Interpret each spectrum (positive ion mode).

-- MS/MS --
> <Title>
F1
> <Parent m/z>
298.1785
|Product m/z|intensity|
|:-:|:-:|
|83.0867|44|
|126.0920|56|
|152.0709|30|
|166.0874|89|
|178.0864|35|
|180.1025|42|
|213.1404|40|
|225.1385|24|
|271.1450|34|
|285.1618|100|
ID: By mass alone: 83.0867 C6H11+. Retention time: 4.2 min.

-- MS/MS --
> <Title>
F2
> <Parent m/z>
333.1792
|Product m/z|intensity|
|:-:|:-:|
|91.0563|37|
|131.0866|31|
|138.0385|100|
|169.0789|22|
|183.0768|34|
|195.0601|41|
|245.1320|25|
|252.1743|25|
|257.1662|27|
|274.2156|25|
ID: Best ion formula, uncertain: C18H25N2O4+. A better scan would help confirm this. Estimated probability 0.65. Retention time: 4.2 min.

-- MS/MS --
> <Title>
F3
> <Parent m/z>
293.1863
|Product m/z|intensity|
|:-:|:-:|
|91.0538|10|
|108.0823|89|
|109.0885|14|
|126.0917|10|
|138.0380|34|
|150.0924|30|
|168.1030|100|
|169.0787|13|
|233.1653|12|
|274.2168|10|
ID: Neutral losses: C2H4O2 to 233.1653. The ion is C16H25N2O3+. A better scan would help confirm this. Estimated probability 0.93. Retention time: 4.2 min.

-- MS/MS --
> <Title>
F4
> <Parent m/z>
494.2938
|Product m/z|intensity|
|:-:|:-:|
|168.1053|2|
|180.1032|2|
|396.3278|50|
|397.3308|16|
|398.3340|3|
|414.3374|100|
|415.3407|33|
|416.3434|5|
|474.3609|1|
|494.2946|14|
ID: Neutral losses: SO3 to 414.3374. C27H44NO5S+; most likely C27H43NO5S as [M+H]+. No structure assigned. Estimated probability 0.81. Retention time: 4.3 min.

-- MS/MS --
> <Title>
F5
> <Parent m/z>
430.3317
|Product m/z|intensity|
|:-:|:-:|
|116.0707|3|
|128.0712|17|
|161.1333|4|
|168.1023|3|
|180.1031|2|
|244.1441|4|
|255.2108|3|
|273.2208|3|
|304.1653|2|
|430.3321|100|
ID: Best ion formula, uncertain: C27H44NO3+. Estimated probability 0.80. Retention time: 4.3 min.

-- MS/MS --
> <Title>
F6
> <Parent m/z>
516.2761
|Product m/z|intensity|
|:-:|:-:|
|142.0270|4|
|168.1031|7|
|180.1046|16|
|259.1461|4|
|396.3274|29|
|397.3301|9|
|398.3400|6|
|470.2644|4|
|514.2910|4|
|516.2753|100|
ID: C27H43NNaO5S+; most likely C27H43NO5S as [M+Na]+. No structure assigned. A better scan would help confirm this. Estimated probability 0.80. Retention time: 4.3 min.

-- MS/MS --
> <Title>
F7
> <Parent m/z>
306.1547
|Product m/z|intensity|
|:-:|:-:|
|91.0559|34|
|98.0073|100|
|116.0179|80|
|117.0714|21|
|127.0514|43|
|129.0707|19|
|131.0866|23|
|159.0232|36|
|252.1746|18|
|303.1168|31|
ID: By mass alone: 131.0866 C10H11+, 117.0714 C9H9+. Retention time: 4.3 min.

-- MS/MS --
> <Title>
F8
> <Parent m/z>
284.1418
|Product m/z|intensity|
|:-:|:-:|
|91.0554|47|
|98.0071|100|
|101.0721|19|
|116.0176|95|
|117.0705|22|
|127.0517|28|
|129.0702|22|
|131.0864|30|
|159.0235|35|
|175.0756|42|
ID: By mass alone: 101.0721 C4H9N2O+, 91.0554 C7H7+. Often a marker: 91.0554 (benzyl or tropylium); isomers are possible. Retention time: 4.3 min.

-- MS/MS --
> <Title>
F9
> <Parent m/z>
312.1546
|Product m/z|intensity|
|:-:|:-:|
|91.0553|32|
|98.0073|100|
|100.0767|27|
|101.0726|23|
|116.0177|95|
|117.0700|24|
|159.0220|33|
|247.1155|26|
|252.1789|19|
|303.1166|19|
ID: By mass alone: 101.0726 C4H9N2O+, 91.0553 C7H7+. Often a marker: 91.0553 (benzyl or tropylium); isomers are possible. Retention time: 4.3 min.

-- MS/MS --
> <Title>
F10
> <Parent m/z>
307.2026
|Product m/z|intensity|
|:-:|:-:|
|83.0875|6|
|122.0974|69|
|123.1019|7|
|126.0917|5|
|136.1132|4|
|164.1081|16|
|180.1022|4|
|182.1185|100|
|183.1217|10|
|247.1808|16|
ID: Neutral losses: C2H4O2 to 247.1808. Best ion formula, uncertain: C17H27N2O3+. Estimated probability 0.51. Retention time: 4.4 min.

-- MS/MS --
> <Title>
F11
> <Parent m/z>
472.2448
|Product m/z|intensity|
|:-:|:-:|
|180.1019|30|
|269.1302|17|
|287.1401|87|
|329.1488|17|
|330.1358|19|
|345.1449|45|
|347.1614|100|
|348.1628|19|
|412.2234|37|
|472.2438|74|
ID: Neutral losses: C2H4O2 to 412.2234. C25H34N3O6+; most likely C25H33N3O6 as [M+H]+. No structure assigned. Class: Tetrapyrroles and derivatives. Estimated probability 0.89. Retention time: 4.4 min.

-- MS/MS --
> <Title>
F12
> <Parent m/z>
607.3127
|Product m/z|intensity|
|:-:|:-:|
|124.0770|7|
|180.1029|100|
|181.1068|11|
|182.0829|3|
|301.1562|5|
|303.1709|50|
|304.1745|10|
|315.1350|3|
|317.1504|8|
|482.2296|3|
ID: Best ion formula, uncertain: C33H43N4O7+. Class: Tetrapyrroles and derivatives. Estimated probability 0.77. Retention time: 4.4 min.

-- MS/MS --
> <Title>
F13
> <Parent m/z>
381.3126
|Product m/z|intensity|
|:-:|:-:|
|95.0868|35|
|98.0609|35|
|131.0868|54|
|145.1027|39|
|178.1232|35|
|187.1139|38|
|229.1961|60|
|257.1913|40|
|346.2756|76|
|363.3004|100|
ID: Neutral losses: H2O + NH3 to 346.2756. C22H41N2O3+; most likely C22H40N2O3 as [M+H]+. No structure assigned. Estimated probability 0.80. Retention time: 4.4 min.
Candidates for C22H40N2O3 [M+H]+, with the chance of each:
  0.13 CCCCCC(O)C=CC1CCC(=O)C1CCCCC(=O)NCCCCN (in silico)
  0.87 none of these

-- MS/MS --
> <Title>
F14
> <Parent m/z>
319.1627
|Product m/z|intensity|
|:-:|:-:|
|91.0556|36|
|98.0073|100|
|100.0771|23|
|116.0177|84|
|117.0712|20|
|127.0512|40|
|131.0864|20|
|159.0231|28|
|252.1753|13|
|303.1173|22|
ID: By mass alone: 117.0712 C9H9+, 91.0556 C7H7+. Often a marker: 91.0556 (benzyl or tropylium); isomers are possible. Retention time: 4.4 min.

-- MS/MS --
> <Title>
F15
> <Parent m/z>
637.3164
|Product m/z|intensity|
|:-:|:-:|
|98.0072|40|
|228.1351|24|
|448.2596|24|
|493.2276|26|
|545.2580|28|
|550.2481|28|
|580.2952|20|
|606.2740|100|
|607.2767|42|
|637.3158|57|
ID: Neutral losses: CH5N to 606.2740. Likely CNC(=O)NC(CCN1CCOCC1)C(=O)NC(CCC(Cc1ccccc1)NC(=O)OCc1cncs1)Cc1ccccc1 (C33H44N6O5S, [M+H]+). A better scan would help confirm this. Estimated probability 0.74. Retention time: 4.4 min.
Candidates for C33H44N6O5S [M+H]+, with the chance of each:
  0.74 CNC(=O)NC(CCN1CCOCC1)C(=O)NC(CCC(Cc1ccccc1)NC(=O)OCc1cncs1)Cc1ccccc1
  0.26 none of these

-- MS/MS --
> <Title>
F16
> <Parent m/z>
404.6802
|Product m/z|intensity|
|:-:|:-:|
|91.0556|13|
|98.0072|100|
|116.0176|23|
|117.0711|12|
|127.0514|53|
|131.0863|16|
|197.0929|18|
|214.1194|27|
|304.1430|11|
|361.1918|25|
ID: By mass alone: 117.0711 C9H9+, 91.0556 C7H7+. Retention time: 4.5 min.

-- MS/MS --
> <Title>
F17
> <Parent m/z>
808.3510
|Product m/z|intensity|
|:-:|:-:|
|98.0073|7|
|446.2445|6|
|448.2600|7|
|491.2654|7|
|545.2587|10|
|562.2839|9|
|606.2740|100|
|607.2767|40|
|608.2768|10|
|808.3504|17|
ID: C40H54N7O7S2+; most likely C40H53N7O7S2 as [M+H]+. No structure assigned. Class: Carboxylic acids and derivatives. Estimated probability 0.87. Retention time: 4.5 min.
Candidates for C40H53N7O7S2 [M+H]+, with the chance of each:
  0.08 CN(Cc1csc(C(C)(C)OO)n1)C(=O)NC(CCN1CCOCC1)C(=O)NC(CCC(Cc1ccccc1)NC(=O)OCc1cncs1)Cc1ccccc1 (in silico)
  0.07 CN(Cc1csc(C(C)(O)CO)n1)C(=O)NC(CCN1CCOCC1)C(=O)NC(CCC(Cc1ccccc1)NC(=O)OCc1cncs1)Cc1ccccc1 (in silico)
  0.85 none of these

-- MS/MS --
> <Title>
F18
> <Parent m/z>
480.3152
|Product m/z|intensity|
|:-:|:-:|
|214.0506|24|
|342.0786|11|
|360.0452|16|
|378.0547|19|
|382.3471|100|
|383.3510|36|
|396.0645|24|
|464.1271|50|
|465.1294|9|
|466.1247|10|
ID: Best ion formula, uncertain: C27H46NO4S+. A better scan would help confirm this. Retention time: 4.5 min.

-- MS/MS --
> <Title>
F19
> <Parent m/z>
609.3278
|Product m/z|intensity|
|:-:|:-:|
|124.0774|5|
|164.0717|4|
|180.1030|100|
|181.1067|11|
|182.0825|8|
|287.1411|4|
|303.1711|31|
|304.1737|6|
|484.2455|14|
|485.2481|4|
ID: C33H45N4O7+; most likely C33H44N4O7 as [M+H]+. No structure assigned. Class: Tetrapyrroles and derivatives. Estimated probability 0.86. Retention time: 4.6 min.
Candidates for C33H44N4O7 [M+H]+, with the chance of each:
  0.30 CCC1=C(C)C(Cc2[nH]c(Cc3[nH]c(CC4NC(=O)C(C)=C4CCO)c(C)c3CCC(=O)O)c(CCC(=O)O)c2C)NC1=O
  0.04 CC=C1C(=O)NC(Cc2[nH]c(Cc3[nH]c(=CC4NC(=O)C(C)C4CC)c(=CO)c3CCC(=O)O)c(CCC(=O)O)c2C)C1C
  0.04 CCC1C(=O)NC(Cc2[nH]c(Cc3[nH]c(C=C4NC(=O)C(C)C4CC)c(C)c3CCC(=O)O)c(CCC(=O)O)c2C)C1=CO
  0.62 none of these

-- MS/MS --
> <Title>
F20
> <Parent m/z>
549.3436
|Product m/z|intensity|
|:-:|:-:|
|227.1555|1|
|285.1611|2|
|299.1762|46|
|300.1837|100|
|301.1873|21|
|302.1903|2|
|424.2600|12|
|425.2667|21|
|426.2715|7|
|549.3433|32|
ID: C32H45N4O4+; most likely C32H44N4O4 as [M+H]+. No structure assigned. A better scan would help confirm this. Estimated probability 0.89. Retention time: 4.6 min.

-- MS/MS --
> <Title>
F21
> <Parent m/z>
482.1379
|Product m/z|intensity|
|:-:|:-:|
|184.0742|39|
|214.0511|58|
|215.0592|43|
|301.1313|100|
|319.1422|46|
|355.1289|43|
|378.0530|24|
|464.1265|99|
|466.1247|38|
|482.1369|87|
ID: Neutral losses: H2O to 464.1265. Retention time: 4.6 min.

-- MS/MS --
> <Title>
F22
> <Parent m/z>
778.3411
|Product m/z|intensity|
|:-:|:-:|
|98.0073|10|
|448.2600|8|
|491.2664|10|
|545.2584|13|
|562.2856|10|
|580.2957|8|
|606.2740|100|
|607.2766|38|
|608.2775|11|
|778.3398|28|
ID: C39H52N7O6S2+; most likely C39H51N7O6S2 as [M+H]+. No structure assigned. Class: Carboxylic acids and derivatives. Estimated probability 0.81. Retention time: 4.6 min.
Candidates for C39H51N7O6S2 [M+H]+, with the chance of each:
  0.16 CC(C)(O)c1nc(CNC(=O)NC(CCN2CCOCC2)C(=O)NC(CCC(Cc2ccccc2)NC(=O)OCc2cncs2)Cc2ccccc2)cs1 (in silico)
  0.84 none of these

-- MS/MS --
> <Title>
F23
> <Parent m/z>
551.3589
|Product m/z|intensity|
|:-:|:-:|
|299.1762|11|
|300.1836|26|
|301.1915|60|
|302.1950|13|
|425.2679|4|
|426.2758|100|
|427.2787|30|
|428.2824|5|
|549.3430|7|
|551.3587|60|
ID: Best ion formula, uncertain: C32H47N4O4+. Estimated probability 0.50. Retention time: 4.6 min.

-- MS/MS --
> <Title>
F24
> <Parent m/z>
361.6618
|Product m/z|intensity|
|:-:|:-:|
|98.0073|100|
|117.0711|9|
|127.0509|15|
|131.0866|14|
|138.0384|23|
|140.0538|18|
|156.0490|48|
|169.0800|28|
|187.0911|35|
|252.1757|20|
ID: By mass alone: 117.0711 C9H9+. Retention time: 4.6 min.

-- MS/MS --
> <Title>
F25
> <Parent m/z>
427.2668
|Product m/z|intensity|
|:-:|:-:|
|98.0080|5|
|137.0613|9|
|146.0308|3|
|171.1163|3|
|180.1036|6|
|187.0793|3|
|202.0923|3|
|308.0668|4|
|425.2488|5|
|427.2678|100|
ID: Not annotated. Retention time: 4.6 min.

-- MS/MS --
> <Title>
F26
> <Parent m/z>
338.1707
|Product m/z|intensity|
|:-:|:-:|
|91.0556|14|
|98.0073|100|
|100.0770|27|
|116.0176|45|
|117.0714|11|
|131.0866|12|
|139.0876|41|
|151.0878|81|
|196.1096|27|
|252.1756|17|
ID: By mass alone: 131.0866 C10H11+, 117.0714 C9H9+, 91.0556 C7H7+. Retention time: 4.7 min.

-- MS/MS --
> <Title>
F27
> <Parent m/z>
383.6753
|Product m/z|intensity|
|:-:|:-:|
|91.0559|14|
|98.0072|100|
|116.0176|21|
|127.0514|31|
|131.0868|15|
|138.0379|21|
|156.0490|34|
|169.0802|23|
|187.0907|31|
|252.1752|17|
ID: By mass alone: 131.0868 C10H11+. Retention time: 4.7 min.

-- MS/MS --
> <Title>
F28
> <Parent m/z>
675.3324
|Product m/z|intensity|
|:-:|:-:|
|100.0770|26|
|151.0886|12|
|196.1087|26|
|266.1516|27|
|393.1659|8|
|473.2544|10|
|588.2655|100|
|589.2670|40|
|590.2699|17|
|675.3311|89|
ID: Best ion formula, uncertain: C36H47N6O5S+. Estimated probability 0.66. Retention time: 4.7 min.
Candidates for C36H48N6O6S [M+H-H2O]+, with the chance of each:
  0.30 O=C(NC(CCC(Cc1ccccc1)NC(=O)C(CCN1CCOCC1)NC(=O)N1CCOCC1)Cc1ccccc1)OCc1cncs1
  0.70 none of these

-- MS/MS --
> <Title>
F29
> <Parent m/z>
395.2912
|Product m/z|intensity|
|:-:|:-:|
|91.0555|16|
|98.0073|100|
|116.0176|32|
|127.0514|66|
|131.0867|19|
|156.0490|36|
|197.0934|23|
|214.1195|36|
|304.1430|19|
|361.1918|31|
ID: Best ion formula, uncertain: C22H39N2O4+. A better scan would help confirm this. Much of the strong signal is not assigned to this ion. Retention time: 4.7 min.

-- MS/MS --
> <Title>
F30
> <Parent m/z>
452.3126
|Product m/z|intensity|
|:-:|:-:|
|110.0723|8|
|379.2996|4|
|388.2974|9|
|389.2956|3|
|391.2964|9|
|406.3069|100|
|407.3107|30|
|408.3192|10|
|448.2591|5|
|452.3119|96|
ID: Neutral losses: CH2O2 to 406.3069. C24H42N3O5+; most likely C24H41N3O5 as [M+H]+. No structure assigned. Estimated probability 0.77. Retention time: 4.7 min.
Candidates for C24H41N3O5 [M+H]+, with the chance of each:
  0.17 O=C(O)CCCCCCCCCCCCCCCCC(=O)NC(Cc1cnc[nH]1)C(=O)O (in silico)
  0.83 none of these

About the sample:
Source: Homo sapiens
Instrument: maXis
Preparation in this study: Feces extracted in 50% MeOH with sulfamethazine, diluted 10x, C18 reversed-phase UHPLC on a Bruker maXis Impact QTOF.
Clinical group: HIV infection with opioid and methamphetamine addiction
Method: C18 RP-UHPLC, Bruker maXis Impact
Material: feces
Treatment: with buffer
Extract: 50% methanol
Title: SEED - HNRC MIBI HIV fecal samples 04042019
